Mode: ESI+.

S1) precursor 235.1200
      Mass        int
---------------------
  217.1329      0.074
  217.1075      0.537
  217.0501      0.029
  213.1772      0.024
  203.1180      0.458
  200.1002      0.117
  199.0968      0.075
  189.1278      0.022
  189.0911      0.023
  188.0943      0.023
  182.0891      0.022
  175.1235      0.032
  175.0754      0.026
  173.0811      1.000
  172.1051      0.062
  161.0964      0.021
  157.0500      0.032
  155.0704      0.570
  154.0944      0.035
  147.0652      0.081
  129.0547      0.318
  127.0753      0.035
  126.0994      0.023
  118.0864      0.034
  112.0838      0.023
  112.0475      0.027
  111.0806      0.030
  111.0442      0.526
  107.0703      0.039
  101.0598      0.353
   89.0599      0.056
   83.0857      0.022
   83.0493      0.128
Fragments with one fitting formula: 101.0598 C5H9O2+, 89.0599 C4H9O2+, 83.0493 C5H7O+. Retention time: 3.5 min.

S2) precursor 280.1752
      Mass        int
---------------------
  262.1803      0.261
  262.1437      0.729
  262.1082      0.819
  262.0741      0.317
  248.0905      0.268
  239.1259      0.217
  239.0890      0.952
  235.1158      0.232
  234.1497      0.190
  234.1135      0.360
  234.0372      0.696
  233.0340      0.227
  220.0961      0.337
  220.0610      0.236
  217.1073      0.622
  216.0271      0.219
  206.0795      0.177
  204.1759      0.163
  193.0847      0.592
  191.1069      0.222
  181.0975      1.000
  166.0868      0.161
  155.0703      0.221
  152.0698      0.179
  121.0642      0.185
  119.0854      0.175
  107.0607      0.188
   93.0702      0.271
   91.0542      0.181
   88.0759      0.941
Best ion formula, uncertain: C12H26NO6+. This ion alone may not settle the call. Retention time: 3.5 min.

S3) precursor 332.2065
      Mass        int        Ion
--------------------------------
  315.1039      0.189
  297.0973      0.676
  287.1481      0.283 C14H23O6+ (loss of C2H7N)
  287.0812      0.957
  279.1222      0.249
  279.0887      0.145
  269.1390      0.569 C14H21O5+ (loss of C2H9NO)
  255.9770      0.125
  251.1280      0.473 C14H19O4+ (loss of C2H11NO2)
  229.1634      0.779
  221.0808      0.154
  209.0837      0.128
  205.0866      0.139
  185.1177      0.753 C10H17O3+ (loss of C6H13NO3)
  177.0676      0.961
  173.0970      0.162 C12H13O+ (loss of C4H17NO5)
  169.0859      1.000 C9H13O3+ (loss of C7H17NO3)
  157.1229      0.221 C9H17O2+ (loss of C7H13NO4)
  141.0547      0.170 C7H9O3+ (loss of C9H21NO3)
  140.0681      0.193
  139.1123      0.237 C9H15O+ (loss of C7H15NO5)
  127.0758      0.949 C7H11O2+
  123.0805      0.213  C8H11O+
  111.0442      0.198  C6H7O2+
  109.0648      0.181   C7H9O+
  106.1119      0.133
  101.0599      0.177  C5H9O2+
   88.0759      0.122
Ion C16H30NO6+, likely [M+NH4]+ of C16H26O6; structure open. This scan alone may not settle the call. (p = 0.76). Retention time: 3.5 min.

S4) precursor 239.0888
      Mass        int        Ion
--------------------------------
  239.0883      0.963 C10H16NaO5+ (precursor)
  222.1593      0.042
  221.1167      0.139
  221.0949      0.074
  221.0792      0.108 C10H14NaO4+ (loss of H2O)
  203.1062      0.073
  193.1202      0.135
  193.0839      1.000 C9H14NaO3+ (loss of CH2O2)
  181.0842      0.041 C8H14NaO3+ (loss of C2H2O2)
  179.1063      0.135
  179.0695      0.136 C10H11O3+ (loss of H5NaO2)
  177.0892      0.156 C9H14NaO2+ (loss of CH2O3)
  175.1114      0.082
  175.0751      0.068
  165.0904      0.085 C10H13O2+ (loss of H3NaO3)
  161.0963      0.158
  161.0594      0.064 C10H9O2+ (loss of H7NaO3)
  151.1112      0.041
  151.0752      0.086 C9H11O2+ (loss of CH5NaO3)
  147.0802      0.106 C10H11O+ (loss of H5NaO4)
  139.0753      0.041 C8H11O2+ (loss of C2H5NaO3)
  137.0958      0.064 C9H13O+ (loss of CH3NaO4)
  137.0596      0.068 C8H9O2+ (loss of C2H7NaO3)
  135.0799      0.070 C9H11O+ (loss of CH5NaO4)
  133.0646      0.042 C9H9O+ (loss of CH7NaO4)
  125.0206      0.134 C4H6NaO3+ (loss of C6H10O2)
  123.1164      0.041
  123.0800      0.101 C8H11O+ (loss of C2H5NaO4)
  121.1015      0.063 C9H13+ (loss of CH3NaO5)
  119.0851      0.093 C9H11+ (loss of CH5NaO5)
  109.0647      0.091 C7H9O+ (loss of C3H7NaO4)
  107.0852      0.091 C8H11+ (loss of C2H5NaO5)
  107.0468      0.750 C5H8NaO+ (loss of C5H8O4)
  105.0697      0.104 C8H9+ (loss of C2H7NaO5)
  102.9847      0.072
   93.0697      0.068 C7H9+ (loss of C3H7NaO5)
Ion C10H16NaO5+, likely [M+Na]+ of C10H16O5; structure open. This scan alone may not settle the call. (p = 0.84). Retention time: 3.5 min.

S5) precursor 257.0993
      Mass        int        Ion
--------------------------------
  257.0997      1.000 C10H18NaO6+ (precursor)
  240.1232      0.048
  239.1478      0.044
  239.1277      0.042
  239.0909      0.079
  221.0815      0.061
  212.1283      0.050
  211.0966      0.050
  197.0813      0.082 C10H13O4+ (loss of H5NaO2)
  193.0858      0.116
  183.1018      0.063 C10H15O3+ (loss of H3NaO3)
  181.0861      0.047 C10H13O3+ (loss of H5NaO3)
  179.1068      0.042
  179.0705      0.104 C10H11O3+ (loss of H7NaO3)
  175.1119      0.028
  175.0757      0.049
  165.0911      0.053 C10H13O2+ (loss of H5NaO4)
  161.0963      0.074
  151.0756      0.087 C9H11O2+ (loss of CH7NaO4)
  147.0805      0.054
  141.0910      0.066 C8H13O2+ (loss of C2H5NaO4)
  139.0759      0.054 C8H11O2+ (loss of C2H7NaO4)
  137.0964      0.059 C9H13O+ (loss of CH5NaO5)
  137.0595      0.065 C8H9O2+ (loss of C2H9NaO4)
  135.0807      0.063 C9H11O+ (loss of CH7NaO5)
  123.0806      0.089 C8H11O+ (loss of C2H7NaO5)
  119.0858      0.055 C9H11+ (loss of CH7NaO6)
  109.0647      0.086 C7H9O+ (loss of C3H9NaO5)
  107.0852      0.042 C8H11+ (loss of C2H7NaO6)
  105.0703      0.029 C8H9+ (loss of C2H9NaO6)
   97.0648      0.070 C6H9O+ (loss of C4H9NaO5)
   95.0856      0.063 C7H11+ (loss of C3H7NaO6)
   95.0493      0.047 C6H7O+ (loss of C4H11NaO5)
   93.0700      0.056 C7H9+ (loss of C3H9NaO6)
   83.0495      0.026 C5H7O+ (loss of C5H11NaO5)
   79.0546      0.026 C6H7+ (loss of C4H11NaO6)
Best ion formula, uncertain: C10H18NaO6+. (p = 0.64). Retention time: 3.5 min.

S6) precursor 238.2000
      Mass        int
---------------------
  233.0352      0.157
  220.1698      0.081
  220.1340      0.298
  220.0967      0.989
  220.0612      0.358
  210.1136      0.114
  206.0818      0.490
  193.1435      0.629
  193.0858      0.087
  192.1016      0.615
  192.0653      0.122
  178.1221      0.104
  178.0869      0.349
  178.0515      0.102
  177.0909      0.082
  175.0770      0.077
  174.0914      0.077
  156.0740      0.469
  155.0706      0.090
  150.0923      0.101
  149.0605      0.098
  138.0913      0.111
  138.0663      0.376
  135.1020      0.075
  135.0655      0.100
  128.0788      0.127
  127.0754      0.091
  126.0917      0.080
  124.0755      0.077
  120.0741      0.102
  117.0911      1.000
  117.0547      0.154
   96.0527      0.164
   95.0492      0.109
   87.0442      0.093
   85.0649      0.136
Fragments with one fitting formula: 135.1020 C6H15O3+. Retention time: 3.5 min.

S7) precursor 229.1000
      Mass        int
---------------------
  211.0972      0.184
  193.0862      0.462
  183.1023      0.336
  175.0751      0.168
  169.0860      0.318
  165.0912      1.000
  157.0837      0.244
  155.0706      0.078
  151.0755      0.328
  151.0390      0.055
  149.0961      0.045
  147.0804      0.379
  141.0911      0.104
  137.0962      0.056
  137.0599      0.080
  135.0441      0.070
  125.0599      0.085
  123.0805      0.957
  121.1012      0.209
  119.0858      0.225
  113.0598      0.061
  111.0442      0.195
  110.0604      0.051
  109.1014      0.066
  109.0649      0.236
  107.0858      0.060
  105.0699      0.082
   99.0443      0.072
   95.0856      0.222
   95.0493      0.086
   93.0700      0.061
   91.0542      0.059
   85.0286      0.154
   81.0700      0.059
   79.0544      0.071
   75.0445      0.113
Fragments with one fitting formula: 141.0911 C8H13O2+, 137.0962 C9H13O+, 125.0599 C7H9O2+, 123.0805 C8H11O+, 121.1012 C9H13+, 119.0858 C9H11+, 113.0598 C6H9O2+, 111.0442 C6H7O2+, 110.0604 C6H8NO+, 109.1014 C8H13+, 109.0649 C7H9O+, 107.0858 C8H11+, 105.0699 C8H9+, 99.0443 C5H7O2+, 95.0856 C7H11+, 95.0493 C6H7O+, 93.0700 C7H9+, 91.0542 C7H7+, 85.0286 C4H5O2+, 81.0700 C6H9+, 79.0544 C6H7+, 75.0445 C3H7O2+. Retention time: 3.5 min.

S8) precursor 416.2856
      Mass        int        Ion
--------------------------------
  416.2858      0.117 C18H42NO9+ (precursor)
  381.1188      0.050
  371.2281      0.541 C16H35O9+ (loss of C2H7N)
  327.2017      0.051 C14H31O8+ (loss of C4H11NO)
  283.1750      0.072 C12H27O7+ (loss of C6H15NO2)
  239.1493      0.023
  221.1378      0.021
  177.1123      0.302 C8H17O4+
  133.0861      0.892 C6H13O3+
  131.0705      0.024
   89.0598      1.000  C4H9O2+
   87.0441      0.045  C4H7O2+
Ion C18H42NO9+, likely [M+NH4]+ of C18H38O9; structure open. (p = 0.83). Retention time: 3.5 min.
Ranked candidates for C18H38O9 [M+NH4]+: 3,6,9,12,15,18,21,24-octaoxahexacosan-1-ol, CCOCCOCCOCCOCCOCCOCCOCCOCCO 41% | other 59%

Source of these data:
Organism or sample type: Pseudo-nitzschia hasleana
MS platform: Q-Exactive
Sample metadata: extract: filtered (DOM); material: culture dissolved organic matter
Study: Pseudonitzschia Metabolomes
